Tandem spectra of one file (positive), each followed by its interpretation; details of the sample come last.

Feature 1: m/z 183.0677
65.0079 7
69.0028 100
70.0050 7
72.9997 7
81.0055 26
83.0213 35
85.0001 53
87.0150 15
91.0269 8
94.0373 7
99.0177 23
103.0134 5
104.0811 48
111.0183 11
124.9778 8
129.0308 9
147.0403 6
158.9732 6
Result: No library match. No formula scored well. Low-mass fragments fit 104.0811 C3H10N3O+. Eluted at 20 s.

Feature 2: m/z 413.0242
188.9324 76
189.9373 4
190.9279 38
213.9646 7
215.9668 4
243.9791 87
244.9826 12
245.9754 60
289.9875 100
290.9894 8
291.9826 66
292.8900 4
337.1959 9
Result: Reads as inorganic or metal-containing ion. Eluted at 85 s.

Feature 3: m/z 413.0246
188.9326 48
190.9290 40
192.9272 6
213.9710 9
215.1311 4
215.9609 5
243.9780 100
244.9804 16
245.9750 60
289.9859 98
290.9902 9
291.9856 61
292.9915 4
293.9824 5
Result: Reads as inorganic or metal-containing ion. Eluted at 89 s.

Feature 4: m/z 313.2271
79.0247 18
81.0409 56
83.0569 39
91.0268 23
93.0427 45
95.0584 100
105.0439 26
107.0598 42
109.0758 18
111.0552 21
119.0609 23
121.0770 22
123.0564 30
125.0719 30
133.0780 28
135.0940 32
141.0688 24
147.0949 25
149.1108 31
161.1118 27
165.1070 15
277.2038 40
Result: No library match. No formula scored well. Low-mass fragments fit 119.0609 C7H7N2+, 111.0552 C5H7N2O+, 109.0758 C6H9N2+, 107.0598 C6H7N2+, 105.0439 C6H5N2+. Eluted at 277 s.

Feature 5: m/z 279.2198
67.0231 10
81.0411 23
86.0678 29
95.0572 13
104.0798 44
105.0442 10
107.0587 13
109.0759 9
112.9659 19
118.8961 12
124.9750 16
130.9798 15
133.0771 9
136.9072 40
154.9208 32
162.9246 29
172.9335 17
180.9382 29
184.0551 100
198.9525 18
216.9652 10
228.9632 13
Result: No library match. No formula scored well. Eluted at 291 s.

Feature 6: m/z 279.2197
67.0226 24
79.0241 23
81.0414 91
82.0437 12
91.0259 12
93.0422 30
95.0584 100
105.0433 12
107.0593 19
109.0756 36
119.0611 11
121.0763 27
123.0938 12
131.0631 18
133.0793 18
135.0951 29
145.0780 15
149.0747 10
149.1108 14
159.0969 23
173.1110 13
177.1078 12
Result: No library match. No formula scored well. Low-mass fragments fit 121.0763 C7H9N2+. Eluted at 298 s.

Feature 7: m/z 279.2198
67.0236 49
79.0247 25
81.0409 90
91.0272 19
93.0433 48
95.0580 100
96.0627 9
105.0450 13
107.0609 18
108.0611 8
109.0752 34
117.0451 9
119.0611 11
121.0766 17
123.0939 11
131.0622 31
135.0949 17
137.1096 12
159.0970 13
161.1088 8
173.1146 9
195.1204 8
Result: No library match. No formula scored well. Low-mass fragments fit 105.0450 C6H5N2+. Eluted at 299 s.

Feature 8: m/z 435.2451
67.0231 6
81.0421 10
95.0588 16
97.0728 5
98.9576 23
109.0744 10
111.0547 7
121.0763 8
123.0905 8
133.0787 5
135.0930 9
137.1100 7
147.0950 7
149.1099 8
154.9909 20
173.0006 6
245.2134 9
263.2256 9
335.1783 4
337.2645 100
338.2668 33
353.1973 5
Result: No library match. No formula scored well. Low-mass fragments fit 121.0763 C7H9N2+, 111.0547 C5H7N2O+. Eluted at 301 s.

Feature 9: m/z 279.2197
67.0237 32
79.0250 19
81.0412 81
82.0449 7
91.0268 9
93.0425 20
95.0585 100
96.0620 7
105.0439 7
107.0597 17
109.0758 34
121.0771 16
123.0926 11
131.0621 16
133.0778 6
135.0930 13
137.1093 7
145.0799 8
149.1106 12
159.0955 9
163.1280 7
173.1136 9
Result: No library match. No formula scored well. Eluted at 302 s.

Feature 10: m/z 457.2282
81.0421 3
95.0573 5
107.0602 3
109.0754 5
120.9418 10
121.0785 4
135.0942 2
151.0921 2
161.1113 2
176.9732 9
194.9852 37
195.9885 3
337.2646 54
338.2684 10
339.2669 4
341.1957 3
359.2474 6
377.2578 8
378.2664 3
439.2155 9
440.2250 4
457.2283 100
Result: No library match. No formula scored well. Neutral losses: H2O to 439.2155. Low-mass fragments fit 109.0754 C6H9N2+, 107.0602 C6H7N2+. Eluted at 306 s.

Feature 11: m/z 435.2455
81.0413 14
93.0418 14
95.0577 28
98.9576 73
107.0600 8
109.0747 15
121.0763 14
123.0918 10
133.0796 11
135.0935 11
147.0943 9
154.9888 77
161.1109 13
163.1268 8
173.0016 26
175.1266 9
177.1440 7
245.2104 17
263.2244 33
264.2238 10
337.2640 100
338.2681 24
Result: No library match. No formula scored well. Low-mass fragments fit 123.0918 C7H11N2+, 121.0763 C7H9N2+, 107.0600 C6H7N2+. Eluted at 307 s.

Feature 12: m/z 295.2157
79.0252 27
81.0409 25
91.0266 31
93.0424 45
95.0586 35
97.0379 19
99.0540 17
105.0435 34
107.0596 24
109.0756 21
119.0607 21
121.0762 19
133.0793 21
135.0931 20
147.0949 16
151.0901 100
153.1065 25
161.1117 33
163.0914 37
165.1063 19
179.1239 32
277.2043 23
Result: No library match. No formula scored well. Neutral losses: H2O to 277.2043. Low-mass fragments fit 121.0762 C7H9N2+, 119.0607 C7H7N2+, 109.0756 C6H9N2+, 107.0596 C6H7N2+. Eluted at 310 s.

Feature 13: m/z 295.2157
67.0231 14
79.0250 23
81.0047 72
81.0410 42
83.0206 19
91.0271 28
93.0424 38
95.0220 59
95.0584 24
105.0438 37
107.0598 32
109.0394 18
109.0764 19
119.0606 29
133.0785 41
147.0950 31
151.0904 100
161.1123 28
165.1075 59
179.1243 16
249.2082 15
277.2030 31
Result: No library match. No formula scored well. Low-mass fragments fit 119.0606 C7H7N2+, 109.0764 C6H9N2+, 107.0598 C6H7N2+, 105.0438 C6H5N2+. Eluted at 312 s.

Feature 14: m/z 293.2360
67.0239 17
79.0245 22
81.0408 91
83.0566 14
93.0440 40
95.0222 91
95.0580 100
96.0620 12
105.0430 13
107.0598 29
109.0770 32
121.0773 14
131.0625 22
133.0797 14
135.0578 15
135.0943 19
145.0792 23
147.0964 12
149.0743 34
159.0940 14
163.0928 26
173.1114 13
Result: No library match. No formula scored well. Low-mass fragments fit 93.0440 C5H5N2+. Eluted at 339 s.

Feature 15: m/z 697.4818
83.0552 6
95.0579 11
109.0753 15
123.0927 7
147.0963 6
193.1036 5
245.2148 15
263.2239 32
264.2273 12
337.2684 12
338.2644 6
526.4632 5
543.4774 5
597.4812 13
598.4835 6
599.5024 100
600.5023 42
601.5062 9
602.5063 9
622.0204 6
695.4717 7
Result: Likely formula C39H69O8P ([M+H]+, ion C39H70O8P+). Eluted at 386 s.

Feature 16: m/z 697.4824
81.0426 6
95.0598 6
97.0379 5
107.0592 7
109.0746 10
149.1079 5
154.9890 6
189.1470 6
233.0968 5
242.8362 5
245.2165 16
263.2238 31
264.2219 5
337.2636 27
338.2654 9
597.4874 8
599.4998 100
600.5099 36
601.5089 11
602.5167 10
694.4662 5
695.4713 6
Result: Ion formula C39H70O8P+; adduct and structure open. Eluted at 387 s.

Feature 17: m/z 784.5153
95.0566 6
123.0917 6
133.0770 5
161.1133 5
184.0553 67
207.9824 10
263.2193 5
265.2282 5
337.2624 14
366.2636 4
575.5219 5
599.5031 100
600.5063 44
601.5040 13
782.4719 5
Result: A weak lead: PS 34:1, C40H76NO10P, [M+Na]+. This ion alone may not settle the call. Eluted at 387 s.
Assigned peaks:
- m/z 601.5040 C35H69O7+
- m/z 575.5219 C34H71O6+

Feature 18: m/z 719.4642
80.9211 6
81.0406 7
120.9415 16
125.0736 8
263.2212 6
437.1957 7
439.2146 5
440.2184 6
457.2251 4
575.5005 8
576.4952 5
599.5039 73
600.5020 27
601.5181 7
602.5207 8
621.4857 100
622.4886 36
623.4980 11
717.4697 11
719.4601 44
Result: Tentative composition C39H69NaO8P+. Eluted at 389 s.
Assigned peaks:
- m/z 719.4601 C39H69NaO8P+ (precursor)
- m/z 623.4980 C39H68NaO4+ (HO4P lost)
- m/z 621.4857 C39H66NaO4+ (H3PO4 lost)
- m/z 599.5039 C37H68NaO4+
- m/z 263.2212 C14H31O4+

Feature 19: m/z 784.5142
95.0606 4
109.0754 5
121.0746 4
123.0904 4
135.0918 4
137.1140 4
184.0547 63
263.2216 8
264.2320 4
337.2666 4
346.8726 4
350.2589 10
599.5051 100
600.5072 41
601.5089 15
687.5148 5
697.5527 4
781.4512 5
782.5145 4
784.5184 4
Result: Likely the lipid PS 34:1 (C40H76NO10P, [M+Na]+). This ion alone may not settle the call. Eluted at 389 s.
Assigned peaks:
- m/z 599.5051 C39H67O4+
- m/z 263.2216 C14H31O4+

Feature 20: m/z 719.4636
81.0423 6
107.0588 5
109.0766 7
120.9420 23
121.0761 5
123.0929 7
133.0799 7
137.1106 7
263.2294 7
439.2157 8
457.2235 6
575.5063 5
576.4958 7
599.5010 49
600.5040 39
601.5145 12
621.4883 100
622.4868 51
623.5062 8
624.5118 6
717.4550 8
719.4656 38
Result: Tentative composition C39H69NaO8P+. Eluted at 390 s.
Assigned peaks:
- m/z 719.4656 C39H69NaO8P+ (precursor)
- m/z 621.4883 C39H66NaO4+ (H3PO4 lost)
- m/z 599.5010 C37H68NaO4+
- m/z 575.5063 C37H67O4+

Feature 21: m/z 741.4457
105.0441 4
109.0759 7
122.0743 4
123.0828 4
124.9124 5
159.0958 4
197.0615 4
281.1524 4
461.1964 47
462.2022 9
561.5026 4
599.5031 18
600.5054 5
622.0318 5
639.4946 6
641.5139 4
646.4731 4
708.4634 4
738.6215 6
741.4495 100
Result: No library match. No formula scored well. Low-mass fragments fit 109.0759 C6H9N2+, 105.0441 C6H5N2+. Eluted at 397 s.

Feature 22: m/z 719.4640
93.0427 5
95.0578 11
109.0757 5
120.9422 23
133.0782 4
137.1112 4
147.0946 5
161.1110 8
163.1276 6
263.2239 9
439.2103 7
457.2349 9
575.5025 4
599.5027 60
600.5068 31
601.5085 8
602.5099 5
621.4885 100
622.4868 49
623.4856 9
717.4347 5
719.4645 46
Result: Tentative composition C39H69NaO8P+. Eluted at 403 s.
Assigned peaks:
- m/z 719.4645 C39H69NaO8P+ (precursor)
- m/z 621.4885 C39H66NaO4+ (H3PO4 lost)
- m/z 599.5027 C37H68NaO4+

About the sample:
Organism: Clavariadelphus mucronatus
MS platform: impact HD
Material: mushroom fruiting body tissue
Setting: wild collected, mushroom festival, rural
Extract: methanol
Study: Mount Pisgah Mushrooms 2019 Samples
Tags: Mushrooms, Mount Pisgah
